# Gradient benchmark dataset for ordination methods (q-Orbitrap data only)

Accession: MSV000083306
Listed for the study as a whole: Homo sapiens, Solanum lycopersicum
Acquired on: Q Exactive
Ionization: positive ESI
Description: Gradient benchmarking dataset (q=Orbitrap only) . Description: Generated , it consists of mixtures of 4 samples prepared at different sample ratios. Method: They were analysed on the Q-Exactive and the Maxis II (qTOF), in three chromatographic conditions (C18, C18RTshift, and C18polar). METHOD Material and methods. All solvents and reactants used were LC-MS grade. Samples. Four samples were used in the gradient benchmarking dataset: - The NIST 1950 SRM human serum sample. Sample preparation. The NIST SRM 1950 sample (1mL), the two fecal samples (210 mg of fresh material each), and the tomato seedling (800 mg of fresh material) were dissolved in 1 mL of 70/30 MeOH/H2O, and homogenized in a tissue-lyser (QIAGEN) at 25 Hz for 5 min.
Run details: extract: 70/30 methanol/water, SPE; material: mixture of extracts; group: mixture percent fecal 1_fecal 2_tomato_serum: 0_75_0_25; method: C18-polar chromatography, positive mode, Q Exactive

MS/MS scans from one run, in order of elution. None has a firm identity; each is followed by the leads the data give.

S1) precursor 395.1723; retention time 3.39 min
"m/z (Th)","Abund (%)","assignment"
"243.088","100","C12H11N4O2+"
"244.096","38","C12H12N4O2+•"
"257.045","5",""
"288.121","87","C14H16N4O3+•"
"289.129","34","C14H17N4O3+"
What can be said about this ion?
Best ion formula, uncertain: C21H23N4O4+. Estimated probability 0.53.

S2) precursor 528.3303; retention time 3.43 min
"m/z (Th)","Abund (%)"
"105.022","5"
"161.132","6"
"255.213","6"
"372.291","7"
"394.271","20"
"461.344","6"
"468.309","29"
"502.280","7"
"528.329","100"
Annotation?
Losses from the precursor: C2H4O2 to 468.309. Small ions: 161.132 C12H17+. No formula scored well. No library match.

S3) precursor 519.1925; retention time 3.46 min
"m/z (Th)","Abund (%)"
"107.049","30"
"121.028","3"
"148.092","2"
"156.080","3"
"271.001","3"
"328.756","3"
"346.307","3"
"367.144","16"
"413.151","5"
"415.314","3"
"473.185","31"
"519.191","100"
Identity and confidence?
Small ions: 107.049 C7H7O+. Formula candidates: C27H32N2NaO5S+ (77% of fragment height). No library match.

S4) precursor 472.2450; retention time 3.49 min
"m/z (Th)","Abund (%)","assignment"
"83.086","16","C6H11+"
"107.998","5",""
"126.092","8","C7H12NO+"
"136.075","8","C8H10NO+"
"180.102","13","C10H14NO2+"
"199.083","6",""
"211.027","6",""
"214.109","9","C13H14N2O+•"
"269.129","21","C16H17N2O2+"
"287.139","69","C16H19N2O3+"
"302.140","10",""
"329.150","17","C18H21N2O4+"
"330.135","15","C18H20NO5+"
"347.160","45","C18H23N2O5+"
"412.222","13","C23H30N3O4+"
"472.244","100","precursor"
What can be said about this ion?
Likely formula C25H33N3O6 ([M+H]+, ion C25H34N3O6+). Likely class: Tetrapyrroles and derivatives. Estimated probability 0.88.

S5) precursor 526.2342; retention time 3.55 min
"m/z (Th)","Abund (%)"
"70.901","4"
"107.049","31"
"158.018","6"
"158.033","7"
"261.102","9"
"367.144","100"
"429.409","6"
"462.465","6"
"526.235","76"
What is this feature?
Small ions: 107.049 C7H7O+. Formula candidates: C31H32N3O5+ (70% of fragment height). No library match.

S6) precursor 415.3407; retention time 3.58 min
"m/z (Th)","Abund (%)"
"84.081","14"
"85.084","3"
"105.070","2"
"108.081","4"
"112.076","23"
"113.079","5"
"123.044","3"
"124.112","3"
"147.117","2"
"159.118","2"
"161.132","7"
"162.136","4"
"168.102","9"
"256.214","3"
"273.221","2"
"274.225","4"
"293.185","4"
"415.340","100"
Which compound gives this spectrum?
Best ion formula, uncertain: C27H44NO2+. The selected precursor is its M+1 isotope peak. Estimated probability 0.86.

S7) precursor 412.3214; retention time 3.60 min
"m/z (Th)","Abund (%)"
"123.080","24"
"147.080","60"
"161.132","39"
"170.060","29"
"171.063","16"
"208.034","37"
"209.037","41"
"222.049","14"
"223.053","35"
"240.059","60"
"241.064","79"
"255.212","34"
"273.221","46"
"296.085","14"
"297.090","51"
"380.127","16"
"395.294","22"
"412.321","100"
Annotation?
Best ion formula, uncertain: C27H42NO2+.

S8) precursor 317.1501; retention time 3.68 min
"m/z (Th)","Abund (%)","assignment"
"148.040","5","C8H6NO2+"
"212.107","11","C14H14NO+"
"215.119","5",""
"228.089","10","C13H12N2O2+•"
"229.134","25","C14H17N2O+"
"240.102","6","C15H14NO2+"
"242.106","4",""
"243.113","22","C14H15N2O2+"
"257.128","100","C15H17N2O2+"
"285.123","98","C16H17N2O3+"
"299.139","8","C17H19N2O3+"
"317.149","8","precursor"
What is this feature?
Likely formula C17H20N2O4 ([M+H]+, ion C17H21N2O4+). Estimated probability 0.82.

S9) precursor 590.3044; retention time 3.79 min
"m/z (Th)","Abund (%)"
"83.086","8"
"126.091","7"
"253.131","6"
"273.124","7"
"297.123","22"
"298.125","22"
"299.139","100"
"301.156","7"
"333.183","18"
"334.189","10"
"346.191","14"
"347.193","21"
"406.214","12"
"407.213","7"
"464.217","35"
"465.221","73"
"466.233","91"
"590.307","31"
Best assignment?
Small ions: 126.091 C7H12NO+, 83.086 C6H11+. No formula scored well. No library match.

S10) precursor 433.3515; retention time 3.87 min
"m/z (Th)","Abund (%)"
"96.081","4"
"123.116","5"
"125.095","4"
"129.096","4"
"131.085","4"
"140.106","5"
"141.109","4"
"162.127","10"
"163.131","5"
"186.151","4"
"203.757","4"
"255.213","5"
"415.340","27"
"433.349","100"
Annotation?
Best ion formula, uncertain: C27H46NO3+. The selected precursor is its M+1 isotope peak.

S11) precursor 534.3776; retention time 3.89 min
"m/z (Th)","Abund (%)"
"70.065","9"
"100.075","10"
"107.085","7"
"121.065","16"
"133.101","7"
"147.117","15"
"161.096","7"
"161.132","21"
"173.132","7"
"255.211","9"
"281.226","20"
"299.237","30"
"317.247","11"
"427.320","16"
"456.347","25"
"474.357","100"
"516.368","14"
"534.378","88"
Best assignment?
Losses from the precursor: H2O to 516.368, C2H4O2 to 474.357. Formula candidates: C31H52NO6+ (100% of fragment height). If C31H52NO6+: fragments: 516.368 C31H50NO5+, 474.357 C29H48NO4+, 456.347 C29H46NO3+, 427.320 C28H43O3+, 317.247 C21H33O2+, 299.237 C21H31O+, 281.226 C21H29+, 255.211 C19H27+, 173.132 C13H17+, 161.132 C12H17+, 161.096 C11H13O+, 147.117 C11H15+, 133.101 C10H13+, 121.065 C8H9O+, 107.085 C8H11+, 100.075 C5H10NO+, 70.065 C4H8N+. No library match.

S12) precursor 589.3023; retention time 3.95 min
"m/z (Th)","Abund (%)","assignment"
"83.086","7","C6H11+"
"98.047","5",""
"134.096","5","C9H12N+"
"138.027","6",""
"238.111","6",""
"269.126","9",""
"297.123","91","C17H17N2O3+"
"307.082","6","C16H11N4O3+"
"464.216","100","C26H30N3O5+"
"589.298","42","precursor"
Best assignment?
Likely formula C33H40N4O6 ([M+H]+, ion C33H41N4O6+). Estimated probability 0.78.
Chance of each structure for C33H40N4O6 [M+H]+: C=CC1=C(C)C(C=c2[nH]c(=Cc3[nH]c(CC4NC(=O)C(C)C4CC)c(C)c3CCC(=O)O)c(CCC(=O)O)c2C)=NC1=O, p=0.30 | none of these, p=0.70

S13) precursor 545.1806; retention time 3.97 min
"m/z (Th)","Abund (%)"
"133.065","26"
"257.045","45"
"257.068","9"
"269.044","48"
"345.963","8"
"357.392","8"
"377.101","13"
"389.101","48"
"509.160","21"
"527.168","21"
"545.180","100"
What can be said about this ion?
Losses from the precursor: 2 H2O to 509.160. Formula candidates: C23H33N2O11S+ (94% of fragment height). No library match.

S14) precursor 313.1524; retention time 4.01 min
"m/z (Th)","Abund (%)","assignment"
"192.910","5",""
"248.900","4",""
"281.126","100","C15H18N2NaO2+"
"299.136","34","C15H20N2NaO3+"
"313.152","24","precursor"
What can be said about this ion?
Best ion formula, uncertain: C16H22N2NaO3+. Estimated probability 0.72.

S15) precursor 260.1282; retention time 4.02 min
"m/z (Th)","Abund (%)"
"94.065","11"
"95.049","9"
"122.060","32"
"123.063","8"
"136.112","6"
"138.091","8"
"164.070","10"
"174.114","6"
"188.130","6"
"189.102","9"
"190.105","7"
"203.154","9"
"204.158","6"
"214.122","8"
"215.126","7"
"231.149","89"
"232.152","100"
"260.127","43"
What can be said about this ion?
Composition C15H18NO3+; not identified further. This ion alone may not settle the call.

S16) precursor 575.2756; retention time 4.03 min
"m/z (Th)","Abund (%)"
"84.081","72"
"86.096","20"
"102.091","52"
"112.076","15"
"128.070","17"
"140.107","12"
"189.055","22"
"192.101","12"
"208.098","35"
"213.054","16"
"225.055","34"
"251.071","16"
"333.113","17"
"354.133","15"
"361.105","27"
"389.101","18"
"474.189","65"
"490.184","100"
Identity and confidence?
Small ions: 140.107 C8H14NO+, 128.070 C6H10NO2+, 112.076 C6H10NO+, 102.091 C5H12NO+, 86.096 C5H12N+, 84.081 C5H10N+. Often a marker: 86.096 (leucine or isoleucine immonium), 84.081 (lysine or pipecolate immonium); isomers are possible. No formula scored well. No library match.

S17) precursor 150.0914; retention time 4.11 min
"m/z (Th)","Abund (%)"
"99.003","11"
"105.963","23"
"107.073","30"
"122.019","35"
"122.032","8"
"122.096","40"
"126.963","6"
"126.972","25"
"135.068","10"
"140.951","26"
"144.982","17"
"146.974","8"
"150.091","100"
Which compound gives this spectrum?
Likely formula C9H11NO ([M+H]+, ion C9H12NO+).

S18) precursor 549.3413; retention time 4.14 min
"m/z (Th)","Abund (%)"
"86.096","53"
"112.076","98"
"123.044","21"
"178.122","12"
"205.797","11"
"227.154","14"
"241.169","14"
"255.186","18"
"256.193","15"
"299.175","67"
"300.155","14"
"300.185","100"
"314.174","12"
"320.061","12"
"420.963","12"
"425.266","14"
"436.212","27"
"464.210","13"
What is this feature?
Small ions: 123.044 C7H7O2+, 112.076 C6H10NO+, 86.096 C5H12N+. Often a marker: 86.096 (leucine or isoleucine immonium); isomers are possible. No formula scored well. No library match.

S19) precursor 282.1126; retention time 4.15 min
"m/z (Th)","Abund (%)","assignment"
"107.049","100","C7H7O+"
"130.065","61","C9H8N+"
"176.070","43","C10H10NO2+"
"189.797","5",""
"224.822","5",""
"263.827","5",""
Which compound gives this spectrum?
Likely formula C17H15NO3 ([M+H]+, ion C17H16NO3+). Estimated probability 0.86.

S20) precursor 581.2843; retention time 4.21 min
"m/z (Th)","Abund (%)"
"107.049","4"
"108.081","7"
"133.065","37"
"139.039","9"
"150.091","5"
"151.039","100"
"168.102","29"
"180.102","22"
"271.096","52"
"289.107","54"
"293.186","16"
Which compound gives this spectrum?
Small ions: 168.102 C9H14NO2+, 139.039 C7H7O3+, 108.081 C7H10N+. No formula scored well. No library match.

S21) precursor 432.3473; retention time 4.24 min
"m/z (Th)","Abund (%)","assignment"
"84.081","8","C5H10N+"
"112.076","16","C6H10NO+"
"161.132","5","C12H17+"
"255.210","5","C19H27+"
"273.221","4","C19H29O+"
"414.337","100","C27H44NO2+"
"432.344","10","precursor"
Best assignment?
Tentatively CC1CNC2C(C)C3C(CC4C5CCC6CC(O)CCC6(C)C5CCC43C)OC2(O)C1 or a related isomer (C27H45NO3, [M+H]+). Estimated probability 0.51.
Chance of each structure for C27H45NO3 [M+H]+: CC1CNC2C(C)C3C(CC4C5CCC6CC(O)CCC6(C)C5CCC43C)OC2(O)C1, p=0.18 | CC1CNC2(CC1O)OC1CC3C4CCC5CC(O)CCC5(C)C4CCC3(C)C1C2C, p=0.06 | Peimine, CC1CCC2N(C1)CC1C3CC4C(CC(O)C5CC(O)CCC54C)C3CCC1C2(C)O, p=0.03 | none of these, p=0.73

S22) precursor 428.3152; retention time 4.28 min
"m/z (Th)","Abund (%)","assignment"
"81.034","3","C5H5O+"
"91.054","2","C7H7+"
"93.070","4","C7H9+"
"95.049","2","C6H7O+"
"95.085","3","C7H11+"
"100.076","3","C5H10NO+"
"119.085","2","C9H11+"
"121.065","15","C8H9O+"
"136.112","10","C9H14N+"
"161.095","4","C11H13O+"
"161.132","18","C12H17+"
"165.091","4","C10H13O2+"
"253.195","2","C19H25+"
"259.180","2",""
"271.205","30","C19H27O+"
"303.169","3",""
"381.278","21","C26H37O2+"
"428.315","100","precursor"
Which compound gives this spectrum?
Best ion formula, uncertain: C27H42NO3+. Estimated probability 0.83.

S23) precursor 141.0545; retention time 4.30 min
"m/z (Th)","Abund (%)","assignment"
"71.049","11","C4H7O+"
"81.034","61","C5H5O+"
"85.065","7","C5H9O+"
"85.076","21",""
"95.049","6","C6H7O+"
"98.036","5",""
"98.071","14",""
"109.028","100","C6H5O2+"
"111.044","5","C6H7O2+"
"112.087","36",""
"113.060","40","C6H9O2+"
"116.972","14",""
"141.054","35","precursor"
Annotation?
Likely formula C7H8O3 ([M+H]+, ion C7H9O3+). Estimated probability 0.78.

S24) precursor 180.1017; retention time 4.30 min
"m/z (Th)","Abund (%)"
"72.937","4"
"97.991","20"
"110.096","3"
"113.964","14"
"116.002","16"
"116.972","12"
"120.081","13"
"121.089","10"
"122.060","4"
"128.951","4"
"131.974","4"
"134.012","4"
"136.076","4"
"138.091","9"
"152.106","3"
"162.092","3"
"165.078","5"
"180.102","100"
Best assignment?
Best ion formula, uncertain: C10H14NO2+.

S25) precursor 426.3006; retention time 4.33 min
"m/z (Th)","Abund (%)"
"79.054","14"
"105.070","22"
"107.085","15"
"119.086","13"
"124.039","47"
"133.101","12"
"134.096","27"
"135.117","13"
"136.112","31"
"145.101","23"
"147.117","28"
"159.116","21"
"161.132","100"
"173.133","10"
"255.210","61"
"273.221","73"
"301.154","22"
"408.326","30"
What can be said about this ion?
Formula candidates: C27H40NO3+ (85% of fragment height). If right, neutral C27H39NO3, [M+H]+. If C27H40NO3+: assigned ions: 273.221 C19H29O+, 255.210 C19H27+, 173.133 C13H17+, 161.132 C12H17+, 159.116 C12H15+, 147.117 C11H15+, 145.101 C11H13+, 136.112 C9H14N+, 135.117 C10H15+, 134.096 C9H12N+, 133.101 C10H13+, 124.039 C6H6NO2+, 119.086 C9H11+, 107.085 C8H11+, 105.070 C8H9+, 79.054 C6H7+. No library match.
